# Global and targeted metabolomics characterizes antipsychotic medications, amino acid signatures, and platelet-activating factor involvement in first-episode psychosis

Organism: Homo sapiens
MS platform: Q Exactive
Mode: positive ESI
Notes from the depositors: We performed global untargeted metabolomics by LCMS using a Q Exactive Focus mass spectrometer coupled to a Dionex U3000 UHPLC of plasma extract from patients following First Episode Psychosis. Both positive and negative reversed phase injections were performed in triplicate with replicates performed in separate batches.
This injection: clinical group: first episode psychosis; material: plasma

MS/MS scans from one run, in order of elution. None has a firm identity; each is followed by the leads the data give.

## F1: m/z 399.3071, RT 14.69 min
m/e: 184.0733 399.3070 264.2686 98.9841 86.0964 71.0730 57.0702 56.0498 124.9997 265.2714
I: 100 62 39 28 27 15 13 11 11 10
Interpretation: Low-mass fragments fit 86.0964 C5H12N+, 57.0702 C4H9+, 56.0498 C3H6N+.

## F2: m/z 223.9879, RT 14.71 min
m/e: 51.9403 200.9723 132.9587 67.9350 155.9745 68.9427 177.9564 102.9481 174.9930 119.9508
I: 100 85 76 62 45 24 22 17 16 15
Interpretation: Reads as inorganic or metal-containing ion. Confidence 0.80.

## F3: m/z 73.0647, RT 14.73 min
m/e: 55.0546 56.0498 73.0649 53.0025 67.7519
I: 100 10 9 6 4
ann: [C4H7+] - [precursor] - -
Interpretation: Likely formula C4H8O ([M+H]+, ion C4H9O+). Confidence 0.97.
Ranked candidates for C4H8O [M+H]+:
- Butanone, CCC(C)=O (0.23)
- 2-methylpropanal, CC(C)C=O (0.13)
- Tetrahydrofuran, C1CCOC1 (0.07)
- 3-Buten-1-ol, C=CCCO (0.06)
- Cyclobutanol, OC1CCC1 (0.03)
- not listed (0.48)

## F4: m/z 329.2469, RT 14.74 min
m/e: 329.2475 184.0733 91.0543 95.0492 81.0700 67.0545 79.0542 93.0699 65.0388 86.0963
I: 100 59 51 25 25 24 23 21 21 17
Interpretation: Low-mass fragments fit 95.0492 C6H7O+, 93.0699 C7H9+, 91.0543 C7H7+, 86.0963 C5H12N+, 81.0700 C6H9+, 79.0542 C6H7+, 67.0545 C5H7+, 65.0388 C5H5+. Commonly read as 91.0543 (benzyl or tropylium), though other structures fit.

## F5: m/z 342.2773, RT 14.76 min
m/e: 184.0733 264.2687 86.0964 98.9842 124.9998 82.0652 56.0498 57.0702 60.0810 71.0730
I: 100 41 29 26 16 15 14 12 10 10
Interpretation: Low-mass fragments fit 86.0964 C5H12N+, 82.0652 C5H8N+, 60.0810 C3H10N+, 57.0702 C4H9+, 56.0498 C3H6N+.

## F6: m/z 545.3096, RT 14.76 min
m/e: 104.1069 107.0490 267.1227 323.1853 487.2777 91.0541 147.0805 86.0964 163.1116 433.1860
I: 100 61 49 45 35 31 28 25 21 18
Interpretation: Low-mass fragments fit 163.1116 C11H15O+, 107.0490 C7H7O+, 104.1069 C5H14NO+, 91.0541 C7H7+, 86.0964 C5H12N+. Commonly read as 104.1069 (choline), 91.0541 (benzyl or tropylium), 86.0964 (leucine or isoleucine immonium), though other structures fit.

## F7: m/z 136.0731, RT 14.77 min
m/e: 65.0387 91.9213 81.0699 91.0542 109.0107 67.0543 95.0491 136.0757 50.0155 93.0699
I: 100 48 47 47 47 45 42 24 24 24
ann: [C5H5+] - [C6H9+] - - [C5H7+] [C6H7O+] - [C4H2+•] -
Interpretation: Tentatively Caprolactam, OC1=NCCCCC1 (C6H11NO, [M+Na]+). This ion alone may not settle the call. Confidence 0.68.

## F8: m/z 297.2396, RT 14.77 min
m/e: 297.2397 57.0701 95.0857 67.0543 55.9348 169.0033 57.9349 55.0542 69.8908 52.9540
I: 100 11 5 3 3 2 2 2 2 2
ann: [precursor] [C4H9+] [C7H11+] [C5H7+] - - - [C4H7+] - -
Interpretation: Likely 2-(2-dodecoxyethoxy)ethanol, CCCCCCCCCCCCOCCOCCO or a close isomer (C16H34O3, [M+Na]+). This ion alone may not settle the call. Confidence 0.73.
